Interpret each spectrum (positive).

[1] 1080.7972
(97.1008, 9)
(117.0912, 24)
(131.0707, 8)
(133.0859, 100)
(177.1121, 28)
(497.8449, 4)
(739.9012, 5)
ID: Peaks explained: 177.1121 C8H17O4+, 133.0859 C6H13O3+, 117.0912 C6H13O2+, 97.1008 C7H13+. C54H114NO19+; most likely C54H110O19 as [M+NH4]+. No structure assigned. Likely class: Organooxygen compounds. (p = 0.88). RT = 10.9 min.
Structure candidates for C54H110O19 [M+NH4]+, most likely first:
  CCCCCCCCCCCCCCCCCCOCCOCCOCCOCCOCCOCCOCCOCCOCCOCCOCCOCCOCCOCCOCCOCCOCCOCCO 50%
  none of these 50%

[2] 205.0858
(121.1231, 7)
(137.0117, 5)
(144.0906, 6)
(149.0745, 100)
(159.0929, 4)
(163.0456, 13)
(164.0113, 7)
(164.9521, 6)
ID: Tentative composition C12H13O3+. A better scan would help confirm this. Some main peaks are unassigned, so the spectrum may be mixed. RT = 11.0 min

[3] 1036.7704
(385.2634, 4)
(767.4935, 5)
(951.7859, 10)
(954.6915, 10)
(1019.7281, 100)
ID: Tentative composition C63H107NO8P+. RT = 11.1 min

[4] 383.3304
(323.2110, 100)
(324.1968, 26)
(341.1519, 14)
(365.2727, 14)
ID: Tentative composition C27H43O+. A better scan would help confirm this. Some main peaks are unassigned, so the spectrum may be mixed. RT = 11.1 min

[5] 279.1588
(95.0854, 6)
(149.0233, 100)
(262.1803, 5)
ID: Fragments: 149.0233 C8H5O3+, 95.0854 C7H11+. Tentatively Dibutyl phthalate, CCCCOC(=O)c1ccccc1C(=O)OCCCC or a related isomer (C16H22O4, [M+H]+). Likely class: Benzene and substituted derivatives. (p = 0.51). RT = 11.3 min.
Structure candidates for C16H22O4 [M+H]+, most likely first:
  Dibutyl phthalate, CCCCOC(=O)c1ccccc1C(=O)OCCCC 51%
  Diisobutyl phthalate, CC(C)COC(=O)c1ccccc1C(=O)OCC(C)C 7%
  MEHP, CCCCC(CC)COC(=O)c1ccccc1C(=O)O 5%
  none of these 37%

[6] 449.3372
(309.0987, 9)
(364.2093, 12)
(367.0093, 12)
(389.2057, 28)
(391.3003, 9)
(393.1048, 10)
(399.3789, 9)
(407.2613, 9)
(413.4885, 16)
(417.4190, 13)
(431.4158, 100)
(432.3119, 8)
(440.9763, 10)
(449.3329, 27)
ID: Tentative composition C26H45N2O4+. A better scan would help confirm this. Some main peaks are unassigned, so the spectrum may be mixed. RT = 11.3 min

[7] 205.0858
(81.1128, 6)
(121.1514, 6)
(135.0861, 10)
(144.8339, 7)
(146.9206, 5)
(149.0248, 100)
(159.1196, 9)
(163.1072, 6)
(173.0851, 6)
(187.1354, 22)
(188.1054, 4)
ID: Tentative composition C12H13O3+. A better scan would help confirm this. RT = 11.5 min

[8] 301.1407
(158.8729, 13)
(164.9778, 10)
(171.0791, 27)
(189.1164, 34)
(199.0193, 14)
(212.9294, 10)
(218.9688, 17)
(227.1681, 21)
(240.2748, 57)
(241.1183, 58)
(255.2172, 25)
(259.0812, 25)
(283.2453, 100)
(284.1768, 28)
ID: Tentative composition C16H22NaO4+. A better scan would help confirm this. Some main peaks are unassigned, so the spectrum may be mixed. RT = 11.5 min

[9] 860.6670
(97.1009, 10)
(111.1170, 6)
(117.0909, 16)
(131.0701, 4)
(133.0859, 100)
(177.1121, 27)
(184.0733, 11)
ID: Main product ions: 177.1121 C8H17O4+, 133.0859 C6H13O3+, 117.0909 C6H13O2+, 97.1009 C7H13+. Tentatively CCCCCCCCCCCCCCCCCCOCCOCCOCCOCCOCCOCCOCCOCCOCCOCCOCCOCCOCCO or a related isomer (C44H90O14, [M+NH4]+). Likely class: Organooxygen compounds. (p = 0.53). RT = 11.6 min.
Structure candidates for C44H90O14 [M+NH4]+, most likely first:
  CCCCCCCCCCCCCCCCCCOCCOCCOCCOCCOCCOCCOCCOCCOCCOCCOCCOCCOCCO 53%
  none of these 47%

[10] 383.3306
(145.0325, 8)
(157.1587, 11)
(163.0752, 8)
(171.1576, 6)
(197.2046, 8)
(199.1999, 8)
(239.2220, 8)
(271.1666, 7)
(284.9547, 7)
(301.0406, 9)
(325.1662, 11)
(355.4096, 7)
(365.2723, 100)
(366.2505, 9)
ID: Tentative composition C27H43O+. A better scan would help confirm this. RT = 11.7 min

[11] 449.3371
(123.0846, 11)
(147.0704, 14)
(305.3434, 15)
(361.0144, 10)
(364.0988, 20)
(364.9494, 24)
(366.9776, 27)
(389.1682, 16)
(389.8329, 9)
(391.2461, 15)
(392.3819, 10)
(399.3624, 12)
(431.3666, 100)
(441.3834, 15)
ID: Tentative composition C26H45N2O4+. A better scan would help confirm this. Some main peaks are unassigned, so the spectrum may be mixed. RT = 11.8 min

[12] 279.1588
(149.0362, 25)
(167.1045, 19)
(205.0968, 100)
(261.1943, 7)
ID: The ion is C16H23O4+. A better scan would help confirm this. Some main peaks are unassigned, so the spectrum may be mixed. RT = 11.8 min

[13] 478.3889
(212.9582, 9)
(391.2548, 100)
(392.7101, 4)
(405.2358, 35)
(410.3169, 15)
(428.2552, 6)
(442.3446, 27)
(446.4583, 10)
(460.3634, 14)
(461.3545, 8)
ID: Tentative composition C29H52NO4+. A better scan would help confirm this. Some main peaks are unassigned, so the spectrum may be mixed. RT = 11.9 min

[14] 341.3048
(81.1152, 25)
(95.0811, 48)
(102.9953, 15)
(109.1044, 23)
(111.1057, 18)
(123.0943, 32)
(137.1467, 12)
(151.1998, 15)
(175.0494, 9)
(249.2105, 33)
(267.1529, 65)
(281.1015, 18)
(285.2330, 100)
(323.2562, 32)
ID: The ion is C21H41O3+. A better scan would help confirm this. Some main peaks are unassigned, so the spectrum may be mixed. RT = 12.0 min

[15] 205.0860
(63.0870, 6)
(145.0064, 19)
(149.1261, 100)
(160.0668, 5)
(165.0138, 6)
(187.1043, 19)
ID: Tentative composition C12H13O3+. A better scan would help confirm this. Some main peaks are unassigned, so the spectrum may be mixed. RT = 12.0 min

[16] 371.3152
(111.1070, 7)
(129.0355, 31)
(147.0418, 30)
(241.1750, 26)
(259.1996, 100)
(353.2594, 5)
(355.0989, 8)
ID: The ion is C22H43O4+. A better scan would help confirm this. Some main peaks are unassigned, so the spectrum may be mixed. RT = 12.1 min

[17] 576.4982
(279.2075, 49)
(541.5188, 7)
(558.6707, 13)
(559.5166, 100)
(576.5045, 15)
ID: The ion is C36H66NO4+. A better scan would help confirm this. Some main peaks are unassigned, so the spectrum may be mixed. RT = 12.2 min

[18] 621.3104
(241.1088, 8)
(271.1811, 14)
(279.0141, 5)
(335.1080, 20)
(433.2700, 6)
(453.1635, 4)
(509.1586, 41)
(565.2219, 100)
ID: The ion is C33H51O7P2+. A better scan would help confirm this. Some main peaks are unassigned, so the spectrum may be mixed. RT = 12.4 min

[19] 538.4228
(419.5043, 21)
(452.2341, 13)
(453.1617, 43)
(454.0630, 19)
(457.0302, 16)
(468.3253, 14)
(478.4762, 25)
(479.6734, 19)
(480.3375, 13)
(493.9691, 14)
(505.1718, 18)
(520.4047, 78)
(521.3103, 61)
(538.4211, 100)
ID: The ion is C28H61NO6P+. A better scan would help confirm this. Some main peaks are unassigned, so the spectrum may be mixed. RT = 12.4 min

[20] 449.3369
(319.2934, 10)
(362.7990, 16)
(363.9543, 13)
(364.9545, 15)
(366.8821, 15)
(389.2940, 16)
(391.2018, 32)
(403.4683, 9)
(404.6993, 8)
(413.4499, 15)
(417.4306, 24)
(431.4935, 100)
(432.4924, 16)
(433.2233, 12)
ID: Tentative composition C26H45N2O4+. A better scan would help confirm this. Some main peaks are unassigned, so the spectrum may be mixed. RT = 12.5 min

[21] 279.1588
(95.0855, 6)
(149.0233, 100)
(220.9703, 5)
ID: Peaks explained: 149.0233 C8H5O3+, 95.0855 C7H11+. Tentatively Dibutyl phthalate, CCCCOC(=O)c1ccccc1C(=O)OCCCC or a related isomer (C16H22O4, [M+H]+). Likely class: Benzene and substituted derivatives. (p = 0.51). RT = 12.5 min.
Structure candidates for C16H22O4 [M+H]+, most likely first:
  Dibutyl phthalate, CCCCOC(=O)c1ccccc1C(=O)OCCCC 51%
  Diisobutyl phthalate, CC(C)COC(=O)c1ccccc1C(=O)OCC(C)C 7%
  MEHP, CCCCC(CC)COC(=O)c1ccccc1C(=O)O 5%
  none of these 37%

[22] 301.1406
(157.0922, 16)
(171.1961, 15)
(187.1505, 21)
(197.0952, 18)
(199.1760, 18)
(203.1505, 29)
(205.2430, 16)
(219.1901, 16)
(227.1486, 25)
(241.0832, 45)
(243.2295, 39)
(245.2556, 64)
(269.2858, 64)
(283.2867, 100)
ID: Tentative composition C16H22NaO4+. A better scan would help confirm this. Some main peaks are unassigned, so the spectrum may be mixed. RT = 12.6 min

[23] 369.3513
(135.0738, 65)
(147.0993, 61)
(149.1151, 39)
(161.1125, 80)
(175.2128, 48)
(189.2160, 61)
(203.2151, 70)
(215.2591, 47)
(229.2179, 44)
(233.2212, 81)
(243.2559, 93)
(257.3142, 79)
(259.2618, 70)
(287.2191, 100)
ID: The ion is C27H45+. A better scan would help confirm this. Some main peaks are unassigned, so the spectrum may be mixed. RT = 12.6 min

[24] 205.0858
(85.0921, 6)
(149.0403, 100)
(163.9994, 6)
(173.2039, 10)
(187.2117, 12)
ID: Tentative composition C12H13O3+. A better scan would help confirm this. Some main peaks are unassigned, so the spectrum may be mixed. RT = 13.0 min

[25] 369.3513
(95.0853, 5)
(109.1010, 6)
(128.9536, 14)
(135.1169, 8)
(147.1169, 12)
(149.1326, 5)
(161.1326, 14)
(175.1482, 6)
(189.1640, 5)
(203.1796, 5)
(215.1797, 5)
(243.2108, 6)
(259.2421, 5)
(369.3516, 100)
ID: Main product ions: 161.1326 C12H17+, 147.1169 C11H15+. Tentatively Cholesterol, CC(C)CCCC(C)C1CCC2C3CC=C4CC(O)CCC4(C)C3CCC12C (C27H46O, [M+H-H2O]+). Likely class: Steroids and steroid derivatives. (p = 0.61). RT = 13.1 min.
Structure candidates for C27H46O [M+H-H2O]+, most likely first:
  Cholesterol, CC(C)CCCC(C)C1CCC2C3CC=C4CC(O)CCC4(C)C3CCC12C 61%
  none of these 39%

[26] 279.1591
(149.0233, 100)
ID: C16H23O4+; most likely C16H22O4 as [M+H]+. No structure assigned. Likely class: Benzene and substituted derivatives. (p = 0.97). RT = 13.1 min.
Structure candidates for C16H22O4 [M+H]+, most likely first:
  Dibutyl phthalate, CCCCOC(=O)c1ccccc1C(=O)OCCCC 30%
  Diisobutyl phthalate, CC(C)COC(=O)c1ccccc1C(=O)OCC(C)C 11%
  MEHP, CCCCC(CC)COC(=O)c1ccccc1C(=O)O 7%
  Octyl hydrogen phthalate, CCCCCCCCOC(=O)c1ccccc1C(=O)O 5%
  none of these 47%

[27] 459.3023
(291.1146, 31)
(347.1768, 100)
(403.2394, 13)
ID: Tentative composition C28H44O3P+. (p = 0.78). RT = 13.2 min.
Structure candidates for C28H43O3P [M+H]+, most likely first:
  bis(2,4-ditert-butylphenyl) hydrogen phosphite, CC(C)(C)c1ccc(OP(O)Oc2ccc(C(C)(C)C)cc2C(C)(C)C)c(C(C)(C)C)c1 45%
  none of these 55%

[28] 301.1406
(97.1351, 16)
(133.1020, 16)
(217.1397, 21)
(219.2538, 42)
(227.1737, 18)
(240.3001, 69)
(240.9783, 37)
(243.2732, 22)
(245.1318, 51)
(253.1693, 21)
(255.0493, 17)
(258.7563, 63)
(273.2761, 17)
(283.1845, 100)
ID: Tentative composition C16H22NaO4+. Some main peaks are unassigned, so the spectrum may be mixed. RT = 13.3 min

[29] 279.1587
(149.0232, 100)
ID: C16H23O4+; most likely C16H22O4 as [M+H]+. No structure assigned. Likely class: Benzene and substituted derivatives. (p = 0.97). RT = 13.5 min.
Structure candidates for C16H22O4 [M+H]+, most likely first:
  Dibutyl phthalate, CCCCOC(=O)c1ccccc1C(=O)OCCCC 30%
  Diisobutyl phthalate, CC(C)COC(=O)c1ccccc1C(=O)OCC(C)C 11%
  MEHP, CCCCC(CC)COC(=O)c1ccccc1C(=O)O 7%
  Octyl hydrogen phthalate, CCCCCCCCOC(=O)c1ccccc1C(=O)O 5%
  none of these 47%

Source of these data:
Organism: Homo sapiens
Acquired on: LTQ Velos ETD
Sample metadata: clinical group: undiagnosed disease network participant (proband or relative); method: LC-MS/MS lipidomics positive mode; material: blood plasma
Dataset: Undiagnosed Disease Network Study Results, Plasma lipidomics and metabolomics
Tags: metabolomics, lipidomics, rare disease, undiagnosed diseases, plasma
